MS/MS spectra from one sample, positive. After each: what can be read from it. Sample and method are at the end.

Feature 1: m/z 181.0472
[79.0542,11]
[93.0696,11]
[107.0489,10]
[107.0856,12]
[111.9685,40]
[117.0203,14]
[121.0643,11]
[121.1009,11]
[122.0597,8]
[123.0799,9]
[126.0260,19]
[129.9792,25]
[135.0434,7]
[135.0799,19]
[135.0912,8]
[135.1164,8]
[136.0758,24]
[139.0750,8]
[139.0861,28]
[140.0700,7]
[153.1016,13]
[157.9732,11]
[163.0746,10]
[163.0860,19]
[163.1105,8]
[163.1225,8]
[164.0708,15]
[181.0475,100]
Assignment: Tentative composition C7H10NaO4+. This ion alone may not settle the call. RT = 119 s

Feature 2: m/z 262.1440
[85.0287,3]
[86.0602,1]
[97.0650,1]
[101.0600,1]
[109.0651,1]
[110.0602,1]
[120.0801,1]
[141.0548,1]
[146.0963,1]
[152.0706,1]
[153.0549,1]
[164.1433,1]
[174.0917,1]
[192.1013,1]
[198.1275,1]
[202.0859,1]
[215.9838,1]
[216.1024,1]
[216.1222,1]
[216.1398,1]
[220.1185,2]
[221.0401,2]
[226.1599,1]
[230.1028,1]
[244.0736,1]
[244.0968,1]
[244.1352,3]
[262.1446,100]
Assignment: C15H20NO3+; most likely C15H19NO3 as [M+H]+. No structure assigned. Estimated probability 0.85. RT = 120 s.
Peak formulas, by exact mass: 85.0287 C4H5O2+ | 86.0602 C4H8NO+ | 97.0650 C6H9O+ | 101.0600 C5H9O2+ | 109.0651 C7H9O+ | 110.0602 C6H8NO+ | 120.0801 C8H10N+ | 141.0548 C7H9O3+ | 146.0963 C10H12N+ | 152.0706 C8H10NO2+ | 153.0549 C8H9O3+ | 164.1433 C11H18N+ (loss of C4H2O3) | 174.0917 C11H12NO+ (loss of C4H8O2) | 192.1013 C11H14NO2+ (loss of C4H6O) | 198.1275 C14H16N+ (loss of CH2O2 + H2O) | 202.0859 C12H12NO2+ (loss of C3H8O) | 216.1024 C13H14NO2+ (loss of C2H6O) | 262.1446 C15H20NO3+ precursor

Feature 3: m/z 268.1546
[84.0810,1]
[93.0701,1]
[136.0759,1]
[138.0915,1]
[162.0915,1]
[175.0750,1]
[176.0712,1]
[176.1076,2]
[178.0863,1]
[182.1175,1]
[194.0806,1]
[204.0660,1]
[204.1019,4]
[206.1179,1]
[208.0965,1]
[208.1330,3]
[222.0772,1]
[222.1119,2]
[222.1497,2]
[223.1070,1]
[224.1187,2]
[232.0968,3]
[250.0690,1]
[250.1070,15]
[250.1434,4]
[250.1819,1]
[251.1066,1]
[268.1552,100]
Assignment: The ion is C14H22NO4+. RT = 121 s

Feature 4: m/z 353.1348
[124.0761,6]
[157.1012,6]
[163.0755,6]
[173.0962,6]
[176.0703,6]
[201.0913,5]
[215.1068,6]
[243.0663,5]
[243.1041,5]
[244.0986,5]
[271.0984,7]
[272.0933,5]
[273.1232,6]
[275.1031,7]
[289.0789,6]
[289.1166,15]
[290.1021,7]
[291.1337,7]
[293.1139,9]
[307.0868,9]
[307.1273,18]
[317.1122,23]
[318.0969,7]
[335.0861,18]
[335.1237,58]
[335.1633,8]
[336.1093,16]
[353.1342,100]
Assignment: Tentative composition C16H21N2O7+. Estimated probability 0.75. RT = 121 s.
Peak formulas, by exact mass: 124.0761 C7H10NO+ | 157.1012 C12H13+ | 163.0755 C10H11O2+ | 173.0962 C12H13O+ | 176.0703 C10H10NO2+ | 201.0913 C13H13O2+ | 215.1068 C14H15O2+ | 243.0663 C14H11O4+ | 273.1232 C15H17N2O3+ (loss of CH4O4) | 275.1031 C14H15N2O4+ (loss of C2H6O3) | 289.1166 C12H19NO7+• | 290.1021 C15H16NO5+ (loss of CH5NO2) | 291.1337 C15H19N2O4+ (loss of CH2O3) | 293.1139 C14H17N2O5+ (loss of C2H4O2) | 318.0969 C16H16NO6+ (loss of H2O + NH3) | 335.1237 C16H19N2O6+ (loss of H2O) | 336.1093 C16H18NO7+ (loss of NH3) | 353.1342 C16H21N2O7+ precursor

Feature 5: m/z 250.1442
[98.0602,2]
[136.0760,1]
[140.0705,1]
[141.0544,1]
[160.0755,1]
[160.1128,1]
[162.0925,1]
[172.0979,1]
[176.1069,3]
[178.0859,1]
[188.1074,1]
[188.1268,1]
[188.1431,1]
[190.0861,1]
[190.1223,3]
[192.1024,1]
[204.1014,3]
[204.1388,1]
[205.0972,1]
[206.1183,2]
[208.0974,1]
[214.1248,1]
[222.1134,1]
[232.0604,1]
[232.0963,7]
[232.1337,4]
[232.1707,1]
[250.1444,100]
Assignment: The ion is C14H20NO3+. Estimated probability 1.00. RT = 121 s.
Peak formulas, by exact mass: 98.0602 C5H8NO+ | 136.0760 C8H10NO+ | 140.0705 C7H10NO2+ | 141.0544 C7H9O3+ | 160.0755 C10H10NO+ (loss of C4H10O2) | 160.1128 C11H14N+ (loss of C3H6O3) | 162.0925 C10H12NO+ (loss of C4H8O2) | 172.0979 C8H14NO3+ (loss of C6H6) | 176.1069 C11H14NO+ (loss of C3H6O2) | 178.0859 C10H12NO2+ (loss of C4H8O) | 188.1074 C12H14NO+ (loss of C2H6O2) | 188.1431 C13H18N+ (loss of CH2O3) | 190.0861 C11H12NO2+ (loss of C3H8O) | 190.1223 C12H16NO+ (loss of C2H4O2) | 192.1024 C11H14NO2+ (loss of C3H6O) | 204.1014 C12H14NO2+ (loss of C2H6O) | 204.1388 C13H18NO+ (loss of CH2O2) | 206.1183 C12H16NO2+ (loss of C2H4O) | 208.0974 C11H14NO3+ (loss of C3H6) | 222.1134 C12H16NO3+ (loss of C2H4) | 232.1337 C14H18NO2+ (loss of H2O) | 250.1444 C14H20NO3+ precursor

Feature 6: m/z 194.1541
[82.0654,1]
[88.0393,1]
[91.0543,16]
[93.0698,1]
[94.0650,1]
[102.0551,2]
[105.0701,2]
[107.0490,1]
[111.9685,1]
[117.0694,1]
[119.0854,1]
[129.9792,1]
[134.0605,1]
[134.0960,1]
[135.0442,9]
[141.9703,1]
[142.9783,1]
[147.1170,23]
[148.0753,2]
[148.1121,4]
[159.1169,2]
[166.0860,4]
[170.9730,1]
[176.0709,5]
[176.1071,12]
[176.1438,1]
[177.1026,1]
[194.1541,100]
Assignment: C12H20NO+; most likely C12H19NO as [M+H]+. No structure assigned. Estimated probability 0.89. RT = 126 s.
Peak formulas, by exact mass: 91.0543 C7H7+ | 105.0701 C8H9+ (loss of C4H11NO) | 147.1170 C11H15+ (loss of CH5NO) | 148.1121 C10H14N+ (loss of C2H6O) | 159.1169 C12H15+ (loss of H2O + NH3) | 176.1438 C12H18N+ (loss of H2O) | 194.1541 C12H20NO+ precursor

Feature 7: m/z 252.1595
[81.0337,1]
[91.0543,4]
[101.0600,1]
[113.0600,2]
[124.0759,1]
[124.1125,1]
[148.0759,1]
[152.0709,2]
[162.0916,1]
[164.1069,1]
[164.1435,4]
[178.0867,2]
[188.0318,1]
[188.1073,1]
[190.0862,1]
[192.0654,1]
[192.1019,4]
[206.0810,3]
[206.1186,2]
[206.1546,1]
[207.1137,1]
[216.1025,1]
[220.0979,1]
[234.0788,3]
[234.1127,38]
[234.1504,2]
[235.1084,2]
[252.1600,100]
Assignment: Tentative composition C14H22NO3+. RT = 128 s

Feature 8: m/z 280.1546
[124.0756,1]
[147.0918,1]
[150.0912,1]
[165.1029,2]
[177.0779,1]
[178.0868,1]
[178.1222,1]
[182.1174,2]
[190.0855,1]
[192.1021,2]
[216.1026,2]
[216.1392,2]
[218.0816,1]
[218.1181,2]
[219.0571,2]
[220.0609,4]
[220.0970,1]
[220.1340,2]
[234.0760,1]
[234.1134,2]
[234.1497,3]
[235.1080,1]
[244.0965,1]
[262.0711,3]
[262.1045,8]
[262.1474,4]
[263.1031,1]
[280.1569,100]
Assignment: Precursor loses CH2O2 to 234.1497, C2H6O to 234.1134, C2H4O2 to 220.1340, CH2O2 + H2O to 216.1392. Small ions: 150.0912 C9H12NO+, 147.0918 C9H11N2+, 124.0756 C7H10NO+. RT = 129 s

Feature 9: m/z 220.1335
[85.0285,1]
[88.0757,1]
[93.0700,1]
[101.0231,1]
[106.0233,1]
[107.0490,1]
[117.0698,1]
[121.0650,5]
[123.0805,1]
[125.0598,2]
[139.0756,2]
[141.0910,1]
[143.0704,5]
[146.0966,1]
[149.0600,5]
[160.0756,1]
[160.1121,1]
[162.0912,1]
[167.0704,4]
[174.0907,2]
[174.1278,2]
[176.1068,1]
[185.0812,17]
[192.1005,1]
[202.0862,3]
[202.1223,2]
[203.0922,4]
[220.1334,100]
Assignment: Tentative composition C13H18NO2+. RT = 130 s

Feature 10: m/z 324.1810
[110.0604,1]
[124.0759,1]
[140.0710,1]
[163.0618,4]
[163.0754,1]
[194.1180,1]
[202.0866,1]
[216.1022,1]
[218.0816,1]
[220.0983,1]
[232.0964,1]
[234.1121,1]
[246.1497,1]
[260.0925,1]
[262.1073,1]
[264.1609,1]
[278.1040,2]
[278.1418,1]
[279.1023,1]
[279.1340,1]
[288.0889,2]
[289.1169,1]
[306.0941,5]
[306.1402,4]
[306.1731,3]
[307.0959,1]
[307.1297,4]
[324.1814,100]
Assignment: Tentative composition C17H26NO5+. A better scan would help confirm this. RT = 130 s

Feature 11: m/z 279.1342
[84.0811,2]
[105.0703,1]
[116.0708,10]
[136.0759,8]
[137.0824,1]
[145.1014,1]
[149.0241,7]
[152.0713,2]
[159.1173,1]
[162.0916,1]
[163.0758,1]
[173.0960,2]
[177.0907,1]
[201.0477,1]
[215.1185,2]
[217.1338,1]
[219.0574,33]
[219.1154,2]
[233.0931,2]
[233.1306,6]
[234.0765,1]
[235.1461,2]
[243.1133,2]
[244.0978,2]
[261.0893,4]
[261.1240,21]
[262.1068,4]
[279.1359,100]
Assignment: The ion is C14H19N2O4+. A better scan would help confirm this. Estimated probability 0.93. RT = 130 s.
Peak formulas, by exact mass: 84.0811 C5H10N+ | 116.0708 C5H10NO2+ | 136.0759 C8H10NO+ | 149.0241 C8H5O3+ | 152.0713 C8H10NO2+ | 162.0916 C10H12NO+ | 173.0960 C12H13O+ | 215.1185 C13H15N2O+ (loss of CH2O2 + H2O) | 217.1338 C13H17N2O+ (loss of CH2O3) | 233.0931 C12H13N2O3+ (loss of C2H6O) | 234.0765 C12H12NO4+ (loss of C2H7N) | 243.1133 C14H15N2O2+ (loss of 2 H2O) | 244.0978 C14H14NO3+ (loss of H2O + NH3) | 261.1240 C14H17N2O3+ (loss of H2O) | 262.1068 C14H16NO4+ (loss of NH3) | 279.1359 C14H19N2O4+ precursor

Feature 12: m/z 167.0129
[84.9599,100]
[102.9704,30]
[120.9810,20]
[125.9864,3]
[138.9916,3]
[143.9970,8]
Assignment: Reads as inorganic or metal-containing ion. Estimated probability 0.80. RT = 131 s

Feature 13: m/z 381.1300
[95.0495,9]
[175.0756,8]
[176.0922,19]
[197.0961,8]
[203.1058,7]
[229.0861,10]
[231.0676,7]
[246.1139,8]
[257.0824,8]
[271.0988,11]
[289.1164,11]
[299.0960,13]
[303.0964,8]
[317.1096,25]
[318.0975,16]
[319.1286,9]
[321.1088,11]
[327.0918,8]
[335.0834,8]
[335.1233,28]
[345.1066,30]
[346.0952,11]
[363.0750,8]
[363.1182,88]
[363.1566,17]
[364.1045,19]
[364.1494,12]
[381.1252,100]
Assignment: Precursor loses NH3 to 364.1045, CH2O2 to 335.1233, C2H4O2 to 321.1088. Small ions: 95.0495 C6H7O+. RT = 131 s

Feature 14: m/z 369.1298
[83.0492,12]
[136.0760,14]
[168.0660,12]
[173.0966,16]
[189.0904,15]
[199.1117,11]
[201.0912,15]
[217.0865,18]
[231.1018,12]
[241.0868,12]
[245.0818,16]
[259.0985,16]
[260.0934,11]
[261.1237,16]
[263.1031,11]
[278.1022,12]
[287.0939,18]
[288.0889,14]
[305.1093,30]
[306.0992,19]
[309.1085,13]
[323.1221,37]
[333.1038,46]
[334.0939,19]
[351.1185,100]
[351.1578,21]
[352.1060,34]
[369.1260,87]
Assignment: Precursor loses H2O to 351.1185, H2O + NH3 to 334.0939, C2H4O2 to 309.1085. Small ions: 168.0660 C8H10NO3+, 136.0760 C8H10NO+, 83.0492 C5H7O+. RT = 133 s

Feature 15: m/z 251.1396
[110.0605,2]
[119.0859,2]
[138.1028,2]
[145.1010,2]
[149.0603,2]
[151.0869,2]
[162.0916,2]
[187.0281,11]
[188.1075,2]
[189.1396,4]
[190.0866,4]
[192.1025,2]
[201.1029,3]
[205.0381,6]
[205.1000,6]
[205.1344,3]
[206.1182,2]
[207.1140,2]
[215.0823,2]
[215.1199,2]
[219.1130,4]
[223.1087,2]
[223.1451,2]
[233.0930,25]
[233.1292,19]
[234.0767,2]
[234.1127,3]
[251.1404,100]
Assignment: The ion is C13H19N2O3+. RT = 135 s

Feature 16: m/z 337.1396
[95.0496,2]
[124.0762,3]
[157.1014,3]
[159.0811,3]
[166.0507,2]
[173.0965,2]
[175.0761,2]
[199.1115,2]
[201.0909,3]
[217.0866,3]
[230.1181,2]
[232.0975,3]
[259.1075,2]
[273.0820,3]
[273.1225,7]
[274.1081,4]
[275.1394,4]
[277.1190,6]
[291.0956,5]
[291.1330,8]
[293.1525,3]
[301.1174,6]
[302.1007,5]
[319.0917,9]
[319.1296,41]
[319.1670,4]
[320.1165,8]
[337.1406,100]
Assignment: C16H21N2O6+; most likely C16H20N2O6 as [M+H]+. No structure assigned. RT = 136 s

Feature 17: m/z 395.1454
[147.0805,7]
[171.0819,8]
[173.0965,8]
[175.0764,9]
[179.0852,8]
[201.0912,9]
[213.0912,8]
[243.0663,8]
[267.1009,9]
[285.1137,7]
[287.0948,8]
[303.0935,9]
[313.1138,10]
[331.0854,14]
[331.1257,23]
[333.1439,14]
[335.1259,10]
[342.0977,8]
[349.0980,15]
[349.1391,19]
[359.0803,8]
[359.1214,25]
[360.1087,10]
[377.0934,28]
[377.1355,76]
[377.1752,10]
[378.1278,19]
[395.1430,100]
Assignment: Precursor loses H2O to 377.1355, H2O + NH3 to 360.1087, CH2O2 to 349.1391. RT = 137 s

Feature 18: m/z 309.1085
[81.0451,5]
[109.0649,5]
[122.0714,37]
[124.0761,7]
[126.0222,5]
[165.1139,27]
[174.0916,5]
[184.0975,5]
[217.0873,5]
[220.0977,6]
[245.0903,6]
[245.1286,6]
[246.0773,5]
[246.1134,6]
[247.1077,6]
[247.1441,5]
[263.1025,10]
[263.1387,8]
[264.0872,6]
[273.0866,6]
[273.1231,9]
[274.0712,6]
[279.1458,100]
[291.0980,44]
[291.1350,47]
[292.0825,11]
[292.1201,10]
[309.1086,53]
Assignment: The ion is C14H17N2O6+. A better scan would help confirm this. RT = 138 s

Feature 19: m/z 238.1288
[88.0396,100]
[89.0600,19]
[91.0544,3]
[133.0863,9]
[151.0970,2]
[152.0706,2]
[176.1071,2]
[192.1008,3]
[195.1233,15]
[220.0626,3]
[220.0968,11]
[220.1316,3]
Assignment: [M+H]+ of C9H19NO6, probably 2-[2-[2-(2-hydroxyethoxy)ethoxy]ethoxy]ethyl carbamate, NC(=O)OCCOCCOCCOCCO. Class: Carboxylic acids and derivatives. Estimated probability 0.73. RT = 139 s.
Ranked candidates for C9H19NO6 [M+H]+: 2-[2-[2-(2-hydroxyethoxy)ethoxy]ethoxy]ethyl carbamate, NC(=O)OCCOCCOCCOCCO 73% | something else 27%
Peak formulas, by exact mass: 88.0396 C3H6NO2+ | 89.0600 C4H9O2+ (*CCOCCO) | 133.0863 C6H13O3+ (*CCOCCOCCO) | 195.1233 C8H19O5+ (loss of HNCO)

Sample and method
Source given for the study: environmental samples
Instrument: Q Exactive
Preparation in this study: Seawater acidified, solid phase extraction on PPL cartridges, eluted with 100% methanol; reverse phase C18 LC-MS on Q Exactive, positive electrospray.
Extract: solid phase extraction (PPL), methanol
Method: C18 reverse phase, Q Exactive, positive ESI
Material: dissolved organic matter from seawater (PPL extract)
Project: Lab ETNP 2017 and 2018
Accession: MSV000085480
